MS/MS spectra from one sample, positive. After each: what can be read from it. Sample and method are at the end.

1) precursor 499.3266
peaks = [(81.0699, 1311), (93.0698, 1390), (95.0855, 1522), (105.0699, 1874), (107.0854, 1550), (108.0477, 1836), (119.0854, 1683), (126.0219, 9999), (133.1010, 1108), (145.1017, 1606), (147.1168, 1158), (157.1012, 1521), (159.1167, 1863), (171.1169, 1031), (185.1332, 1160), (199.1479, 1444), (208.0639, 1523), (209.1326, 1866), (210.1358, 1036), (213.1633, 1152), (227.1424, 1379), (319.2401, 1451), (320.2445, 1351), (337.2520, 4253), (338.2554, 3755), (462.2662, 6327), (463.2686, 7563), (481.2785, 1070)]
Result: Ion C27H48NO5S+, likely [M+H]+ of C27H47NO5S; structure open. The selected precursor is its M+1 isotope peak. (p = 0.77). Retention 5.6 min.

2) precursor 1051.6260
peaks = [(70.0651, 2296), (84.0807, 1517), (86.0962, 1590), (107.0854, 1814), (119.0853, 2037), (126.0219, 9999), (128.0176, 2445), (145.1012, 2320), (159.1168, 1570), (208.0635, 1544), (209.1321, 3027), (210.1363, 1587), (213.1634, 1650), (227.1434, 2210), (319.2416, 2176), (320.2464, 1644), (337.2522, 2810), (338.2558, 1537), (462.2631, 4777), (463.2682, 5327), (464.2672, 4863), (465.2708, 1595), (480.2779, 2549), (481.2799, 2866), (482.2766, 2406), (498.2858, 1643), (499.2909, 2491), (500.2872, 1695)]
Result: Fragments with one fitting formula: 159.1168 C12H15+, 145.1012 C11H13+, 119.0853 C9H11+, 107.0854 C8H11+, 86.0962 C5H12N+, 84.0807 C5H10N+, 70.0651 C4H8N+. Commonly read as 86.0962 (leucine or isoleucine immonium), 84.0807 (lysine or pipecolate immonium), 70.0651 (proline immonium), though other structures fit. Retention 5.7 min.

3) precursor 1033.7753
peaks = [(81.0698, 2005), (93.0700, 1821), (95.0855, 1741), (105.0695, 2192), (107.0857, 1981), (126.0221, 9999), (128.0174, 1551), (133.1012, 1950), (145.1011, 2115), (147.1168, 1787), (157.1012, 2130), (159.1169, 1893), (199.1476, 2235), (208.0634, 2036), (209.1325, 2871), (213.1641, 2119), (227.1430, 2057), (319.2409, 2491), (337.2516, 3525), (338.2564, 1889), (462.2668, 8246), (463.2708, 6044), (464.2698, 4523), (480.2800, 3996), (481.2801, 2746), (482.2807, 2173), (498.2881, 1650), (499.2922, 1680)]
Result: Fragments with one fitting formula: 159.1169 C12H15+, 157.1012 C12H13+, 147.1168 C11H15+, 145.1011 C11H13+, 133.1012 C10H13+, 107.0857 C8H11+, 105.0695 C8H9+, 95.0855 C7H11+, 93.0700 C7H9+, 81.0698 C6H9+. Retention 5.7 min.

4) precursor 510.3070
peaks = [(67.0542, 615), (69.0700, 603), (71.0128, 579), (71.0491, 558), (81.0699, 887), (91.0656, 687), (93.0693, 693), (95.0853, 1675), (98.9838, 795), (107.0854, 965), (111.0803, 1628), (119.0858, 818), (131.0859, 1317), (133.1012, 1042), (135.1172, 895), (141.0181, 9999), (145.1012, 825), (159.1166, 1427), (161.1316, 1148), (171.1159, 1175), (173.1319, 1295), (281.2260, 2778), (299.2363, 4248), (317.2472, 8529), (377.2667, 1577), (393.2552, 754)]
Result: Fragments with one fitting formula: 173.1319 C13H17+, 159.1166 C12H15+, 145.1012 C11H13+, 141.0181 C6H5O4+, 135.1172 C10H15+, 133.1012 C10H13+, 131.0859 C10H11+, 119.0858 C9H11+, 111.0803 C7H11O+, 107.0854 C8H11+, 95.0853 C7H11+, 93.0693 C7H9+, 81.0699 C6H9+, 71.0491 C4H7O+, 71.0128 C3H3O2+, 69.0700 C5H9+, 67.0542 C5H7+. Retention 5.8 min.

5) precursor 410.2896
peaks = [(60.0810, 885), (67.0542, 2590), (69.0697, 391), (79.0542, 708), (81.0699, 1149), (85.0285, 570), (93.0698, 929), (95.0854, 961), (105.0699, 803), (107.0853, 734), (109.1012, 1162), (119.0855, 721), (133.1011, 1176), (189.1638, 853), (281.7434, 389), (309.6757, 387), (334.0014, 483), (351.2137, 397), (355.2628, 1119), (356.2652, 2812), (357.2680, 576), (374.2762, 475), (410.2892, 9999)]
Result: Ion C23H40NO5+, likely [M+H]+ of C23H39NO5; structure open. This scan alone may not settle the call. (p = 0.76). Retention 6.1 min.
Peaks: 60.0810 = C3H10N+ | 67.0542 = C5H7+ | 69.0697 = C5H9+ | 79.0542 = C6H7+ | 81.0699 = C6H9+ | 85.0285 = C4H5O2+ | 93.0698 = C7H9+ | 95.0854 = C7H11+ | 105.0699 = C8H9+ | 107.0853 = C8H11+ | 109.1012 = C8H13+ | 119.0855 = C9H11+ | 133.1011 = C10H13+ | 189.1638 = C14H21+ | 410.2892 = C23H40NO5+ precursor

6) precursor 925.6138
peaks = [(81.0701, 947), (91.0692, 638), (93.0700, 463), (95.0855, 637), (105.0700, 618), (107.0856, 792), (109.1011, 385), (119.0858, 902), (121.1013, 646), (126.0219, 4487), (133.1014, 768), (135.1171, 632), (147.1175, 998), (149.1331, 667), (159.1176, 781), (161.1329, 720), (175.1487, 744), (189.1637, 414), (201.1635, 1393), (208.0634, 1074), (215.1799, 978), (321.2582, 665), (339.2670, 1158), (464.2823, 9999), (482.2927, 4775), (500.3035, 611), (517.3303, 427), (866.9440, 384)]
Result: Fragments with one fitting formula: 161.1329 C12H17+, 135.1171 C10H15+, 133.1014 C10H13+, 121.1013 C9H13+, 119.0858 C9H11+, 107.0856 C8H11+, 105.0700 C8H9+, 95.0855 C7H11+, 81.0701 C6H9+. Retention 6.2 min.

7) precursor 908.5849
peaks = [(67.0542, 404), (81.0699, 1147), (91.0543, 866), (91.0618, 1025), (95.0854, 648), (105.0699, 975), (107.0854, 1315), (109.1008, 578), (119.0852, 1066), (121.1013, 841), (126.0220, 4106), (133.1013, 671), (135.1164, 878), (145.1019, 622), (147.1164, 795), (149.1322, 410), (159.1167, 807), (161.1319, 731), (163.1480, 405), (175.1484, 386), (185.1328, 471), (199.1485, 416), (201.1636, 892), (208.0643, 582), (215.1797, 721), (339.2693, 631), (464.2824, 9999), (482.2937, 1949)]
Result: Fragments with one fitting formula: 161.1319 C12H17+, 159.1167 C12H15+, 147.1164 C11H15+, 135.1164 C10H15+, 133.1013 C10H13+, 121.1013 C9H13+, 119.0852 C9H11+, 109.1008 C8H13+, 107.0854 C8H11+, 105.0699 C8H9+, 95.0854 C7H11+, 91.0543 C7H7+, 81.0699 C6H9+. Retention 6.2 min.

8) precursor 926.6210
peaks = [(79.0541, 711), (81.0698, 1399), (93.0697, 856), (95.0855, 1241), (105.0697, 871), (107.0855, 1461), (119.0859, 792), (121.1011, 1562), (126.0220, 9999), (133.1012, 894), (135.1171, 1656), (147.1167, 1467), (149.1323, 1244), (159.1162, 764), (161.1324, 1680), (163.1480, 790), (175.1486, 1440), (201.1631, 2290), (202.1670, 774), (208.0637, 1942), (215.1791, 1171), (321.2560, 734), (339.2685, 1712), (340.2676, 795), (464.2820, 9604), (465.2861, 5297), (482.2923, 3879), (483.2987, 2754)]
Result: Fragments with one fitting formula: 163.1480 C12H19+, 161.1324 C12H17+, 159.1162 C12H15+, 149.1323 C11H17+, 147.1167 C11H15+, 135.1171 C10H15+, 133.1012 C10H13+, 121.1011 C9H13+, 119.0859 C9H11+, 107.0855 C8H11+, 105.0697 C8H9+, 95.0855 C7H11+, 93.0697 C7H9+, 81.0698 C6H9+, 79.0541 C6H7+. Retention 6.2 min.

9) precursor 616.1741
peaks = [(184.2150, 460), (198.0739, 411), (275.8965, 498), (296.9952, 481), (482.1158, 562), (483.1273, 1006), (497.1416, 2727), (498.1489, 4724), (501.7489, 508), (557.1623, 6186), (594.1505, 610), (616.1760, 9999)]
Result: Candidate ion formulas, none certain: C21H35N3O16P+ (score 0.15, explains 77%). Retention 6.2 min.

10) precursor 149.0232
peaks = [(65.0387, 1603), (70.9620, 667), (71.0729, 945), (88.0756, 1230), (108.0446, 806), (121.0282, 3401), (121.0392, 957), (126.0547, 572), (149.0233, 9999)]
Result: Ion formula C8H5O3+; adduct and structure open. Retention 6.3 min.

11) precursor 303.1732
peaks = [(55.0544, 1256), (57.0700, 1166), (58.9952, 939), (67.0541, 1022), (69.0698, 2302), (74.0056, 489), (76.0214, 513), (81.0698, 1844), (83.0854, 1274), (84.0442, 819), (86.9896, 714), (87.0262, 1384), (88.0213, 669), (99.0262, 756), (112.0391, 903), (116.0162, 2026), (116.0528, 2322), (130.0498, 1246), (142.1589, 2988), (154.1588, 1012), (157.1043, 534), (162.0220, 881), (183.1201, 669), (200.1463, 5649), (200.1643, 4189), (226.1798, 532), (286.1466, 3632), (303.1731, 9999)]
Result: [M+H]+ of C14H26N2O3S; probably 2-[(2-octyl-1,3-thiazolidine-4-carbonyl)amino]acetic acid, CCCCCCCCC1NC(C(=O)NCC(=O)O)CS1 or a near isomer. Likely class: Carboxylic acids and derivatives. (p = 0.71). Retention 6.3 min.
Candidates for C14H26N2O3S [M+H]+, with the chance of each: 2-[(2-octyl-1,3-thiazolidine-4-carbonyl)amino]acetic acid, CCCCCCCCC1NC(C(=O)NCC(=O)O)CS1, p=0.71 | something else, p=0.29
Peaks: 55.0544 = C4H7+ | 57.0700 = C4H9+ | 58.9952 = C2H3S+ | 67.0541 = C5H7+ | 69.0698 = C5H9+ | 74.0056 = C2H4NS+ | 76.0214 = C2H6NS+ | 81.0698 = C6H9+ | 83.0854 = C6H11+ | 84.0442 = C4H6NO+ | 86.9896 = C3H3OS+ | 87.0262 = C4H7S+ | 88.0213 = C3H6NS+ | 99.0262 = C5H7S+ | 112.0391 = C5H6NO2+ loss of C9H21NOS | 116.0162 = C4H6NOS+ loss of C10H21NO2 | 116.0528 = C5H10NS+ loss of C9H17NO3 | 130.0498 = C5H8NO3+ loss of C9H19NS | 142.1589 = C9H20N+ loss of C5H7NO3S | 154.1588 = C10H20N+ loss of C4H7NO3S | 157.1043 = C9H17S+ loss of C5H10N2O3 | 162.0220 = C5H8NO3S+ loss of C9H19N | 183.1201 = C11H19S+ loss of C3H8N2O3 | 200.1463 = C11H22NS+ loss of C3H5NO3 | 200.1643 = C11H22NO2+ loss of C3H5NOS | 226.1798 = C13H24NO2+ loss of CH3NOS | 286.1466 = C14H24NO3S+ loss of NH3 | 303.1731 = C14H27N2O3S+ precursor

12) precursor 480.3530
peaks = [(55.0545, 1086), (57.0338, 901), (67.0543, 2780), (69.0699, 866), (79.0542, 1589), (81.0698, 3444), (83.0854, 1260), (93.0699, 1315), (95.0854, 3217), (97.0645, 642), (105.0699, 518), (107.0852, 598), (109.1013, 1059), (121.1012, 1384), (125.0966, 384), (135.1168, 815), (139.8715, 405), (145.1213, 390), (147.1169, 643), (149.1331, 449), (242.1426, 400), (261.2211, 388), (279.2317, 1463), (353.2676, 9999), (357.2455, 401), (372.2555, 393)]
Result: Candidate ion formulas, none certain: C24H50NO8+ (score 0.72, explains 89%). Top candidate: [M+NH4]+ of C24H46O8. Assuming C24H50NO8+: assigned ions: 353.2676 C21H37O4+, 149.1331 C11H17+, 147.1169 C11H15+, 135.1168 C10H15+, 121.1012 C9H13+, 109.1013 C8H13+, 107.0852 C8H11+, 105.0699 C8H9+, 97.0645 C6H9O+, 95.0854 C7H11+, 93.0699 C7H9+, 83.0854 C6H11+, 81.0698 C6H9+, 79.0542 C6H7+, 69.0699 C5H9+, 67.0543 C5H7+, 57.0338 C3H5O+, 55.0545 C4H7+. Retention 6.4 min.

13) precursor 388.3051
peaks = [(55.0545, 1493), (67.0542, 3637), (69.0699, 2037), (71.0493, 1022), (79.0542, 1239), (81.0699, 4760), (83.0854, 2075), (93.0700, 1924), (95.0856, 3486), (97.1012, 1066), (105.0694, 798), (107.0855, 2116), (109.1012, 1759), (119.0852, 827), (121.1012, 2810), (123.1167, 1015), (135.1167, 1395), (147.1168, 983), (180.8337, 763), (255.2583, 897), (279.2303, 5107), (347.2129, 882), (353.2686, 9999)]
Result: Ion C21H42NO5+, likely [M+NH4]+ of C21H38O5; structure open. (p = 0.93). Retention 7.2 min.
Peaks: 55.0545 = C4H7+ | 67.0542 = C5H7+ | 69.0699 = C5H9+ | 71.0493 = C4H7O+ | 79.0542 = C6H7+ | 81.0699 = C6H9+ | 83.0854 = C6H11+ | 93.0700 = C7H9+ | 95.0856 = C7H11+ | 97.1012 = C7H13+ | 105.0694 = C8H9+ | 107.0855 = C8H11+ | 109.1012 = C8H13+ | 119.0852 = C9H11+ | 121.1012 = C9H13+ | 123.1167 = C9H15+ | 135.1167 = C10H15+ | 147.1168 = C11H15+ | 353.2686 = C21H37O4+ loss of H2O + NH3

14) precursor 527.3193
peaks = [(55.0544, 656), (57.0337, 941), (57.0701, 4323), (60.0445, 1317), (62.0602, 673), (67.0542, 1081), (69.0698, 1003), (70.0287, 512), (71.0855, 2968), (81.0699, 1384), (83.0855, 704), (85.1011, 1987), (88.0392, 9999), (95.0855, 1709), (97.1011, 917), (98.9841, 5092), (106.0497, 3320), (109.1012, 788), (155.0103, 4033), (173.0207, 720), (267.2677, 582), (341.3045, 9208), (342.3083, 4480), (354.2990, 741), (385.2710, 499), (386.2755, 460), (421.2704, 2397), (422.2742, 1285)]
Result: Tentative composition C24H43N6O7+. The call may need more than this one scan. (p = 0.61). Retention 7.3 min.
Peaks: 55.0544 = C4H7+ | 57.0337 = C3H5O+ | 57.0701 = C4H9+ | 60.0445 = C2H6NO+ | 62.0602 = C2H8NO+ | 67.0542 = C5H7+ | 69.0698 = C5H9+ | 70.0287 = C3H4NO+ | 71.0855 = C5H11+ | 81.0699 = C6H9+ | 83.0855 = C6H11+ | 85.1011 = C6H13+ | 88.0392 = C3H6NO2+ | 95.0855 = C7H11+ | 97.1011 = C7H13+ | 106.0497 = C3H8NO3+ | 109.1012 = C8H13+ | 267.2677 = C18H35O+ | 354.2990 = C21H40NO3+ loss of C3H3N5O4 | 385.2710 = C21H33N6O+ loss of C3H10O6 | 386.2755 = C18H36N5O4+ loss of C6H7NO3 | 422.2742 = C21H36N5O4+ loss of C3H7NO3

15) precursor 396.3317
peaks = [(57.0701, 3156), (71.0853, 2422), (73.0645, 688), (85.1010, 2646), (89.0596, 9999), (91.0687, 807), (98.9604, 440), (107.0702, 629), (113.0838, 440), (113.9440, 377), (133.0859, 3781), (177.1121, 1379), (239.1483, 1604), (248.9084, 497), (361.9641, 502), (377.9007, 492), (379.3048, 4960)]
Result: [M+NH4]+ of C20H42O6; a weak lead is 2-[2-[2-[2-(2-decoxyethoxy)ethoxy]ethoxy]ethoxy]ethanol, CCCCCCCCCCOCCOCCOCCOCCOCCO or something close to it. Likely class: Organooxygen compounds. (p = 0.51). Retention 7.6 min.
Candidates for C20H42O6 [M+NH4]+, with the chance of each: 2-[2-[2-[2-(2-decoxyethoxy)ethoxy]ethoxy]ethoxy]ethanol, CCCCCCCCCCOCCOCCOCCOCCOCCO, p=0.51 | CCCCC(C)CCCCOCCOCCOCCOCCOCCO, p=0.06 | CCCCCCC(C)CCOCCOCCOCCOCCOCCO, p=0.05 | CC(C)CCCCCCCOCCOCCOCCOCCOCCO, p=0.04 | CCCCCC(C)CCCOCCOCCOCCOCCOCCO, p=0.04 | something else, p=0.30
Peaks: 57.0701 = C4H9+ | 71.0853 = C5H11+ | 73.0645 = C4H9O+ | 85.1010 = C6H13+ | 89.0596 = C4H9O2+ | 107.0702 = C4H11O3+ | 133.0859 = C6H13O3+ | 177.1121 = C8H17O4+ | 239.1483 = C10H23O6+ loss of C10H23N | 379.3048 = C20H43O6+ loss of NH3

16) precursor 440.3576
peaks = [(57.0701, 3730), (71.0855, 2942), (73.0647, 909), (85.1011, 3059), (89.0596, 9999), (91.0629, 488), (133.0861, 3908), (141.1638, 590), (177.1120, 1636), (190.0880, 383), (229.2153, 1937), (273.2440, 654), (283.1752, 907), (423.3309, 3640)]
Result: [M+NH4]+ of C22H46O7; a weak lead is CCCCCCCCCCOCCOCCOCCOCCOCCOCCO or something close to it. (p = 0.64). Retention 7.6 min.
Candidates for C22H46O7 [M+NH4]+, with the chance of each: CCCCCCCCCCOCCOCCOCCOCCOCCOCCO, p=0.64 | CC(C)CCCCCCCOCCOCCOCCOCCOCCOCCO, p=0.06 | something else, p=0.30
Peaks: 57.0701 = C4H9+ | 71.0855 = C5H11+ | 73.0647 = C4H9O+ | 85.1011 = C6H13+ | 89.0596 = C4H9O2+ | 133.0861 = C6H13O3+ | 141.1638 = C10H21+ | 177.1120 = C8H17O4+ | 229.2153 = C14H29O2+ | 283.1752 = C12H27O7+ loss of C10H23N | 423.3309 = C22H47O7+ loss of NH3

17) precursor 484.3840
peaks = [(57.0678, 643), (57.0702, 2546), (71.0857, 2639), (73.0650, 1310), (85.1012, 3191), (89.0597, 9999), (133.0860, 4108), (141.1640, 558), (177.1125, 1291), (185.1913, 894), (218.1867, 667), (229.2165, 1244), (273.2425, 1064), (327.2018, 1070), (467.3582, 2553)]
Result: [M+NH4]+ of C24H50O8; a weak lead is CCCCCCCCCCOCCOCCOCCOCCOCCOCCOCCO or something close to it. (p = 0.66). Retention 7.6 min.
Candidates for C24H50O8 [M+NH4]+, with the chance of each: CCCCCCCCCCOCCOCCOCCOCCOCCOCCOCCO, p=0.66 | something else, p=0.34
Peaks: 57.0702 = C4H9+ | 71.0857 = C5H11+ | 73.0650 = C4H9O+ | 85.1012 = C6H13+ | 89.0597 = C4H9O2+ | 133.0860 = C6H13O3+ | 141.1640 = C10H21+ | 177.1125 = C8H17O4+ | 229.2165 = C14H29O2+ | 327.2018 = C14H31O8+ loss of C10H23N | 467.3582 = C24H51O8+ loss of NH3

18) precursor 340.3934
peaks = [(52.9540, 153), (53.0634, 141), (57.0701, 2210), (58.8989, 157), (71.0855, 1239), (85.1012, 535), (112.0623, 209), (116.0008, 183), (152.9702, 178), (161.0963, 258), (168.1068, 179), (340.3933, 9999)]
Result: Ion formula C23H50N+; adduct and structure open. Likely class: Organonitrogen compounds. This scan alone may not settle the call. (p = 0.92). Retention 8.1 min.
Peaks: 57.0701 = C4H9+ | 71.0855 = C5H11+ | 85.1012 = C6H13+ | 340.3933 = C23H50N+ precursor

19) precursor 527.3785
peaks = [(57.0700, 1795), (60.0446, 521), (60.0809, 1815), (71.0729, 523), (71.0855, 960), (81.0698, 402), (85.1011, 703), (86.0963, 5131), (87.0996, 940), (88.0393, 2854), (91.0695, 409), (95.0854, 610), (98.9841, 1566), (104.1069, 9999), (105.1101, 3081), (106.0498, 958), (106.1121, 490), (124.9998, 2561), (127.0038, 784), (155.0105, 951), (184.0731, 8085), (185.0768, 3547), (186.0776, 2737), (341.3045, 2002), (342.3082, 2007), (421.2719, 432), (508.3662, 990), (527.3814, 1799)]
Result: Fragments with one fitting formula: 106.0498 C3H8NO3+, 104.1069 C5H14NO+, 95.0854 C7H11+, 88.0393 C3H6NO2+, 86.0963 C5H12N+, 85.1011 C6H13+, 71.0855 C5H11+, 60.0809 C3H10N+, 60.0446 C2H6NO+, 57.0700 C4H9+. Commonly read as 104.1069 (choline), though other structures fit. Retention 8.2 min.

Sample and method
Sample origin: Mus musculus
MS platform: Q Exactive
Sample: material: ileum; genotype: wild type; extract: 70% methanol
Data set: BAAT knockout mouse metabolome
Keywords: Mouse, bile acid, BAAT
Repository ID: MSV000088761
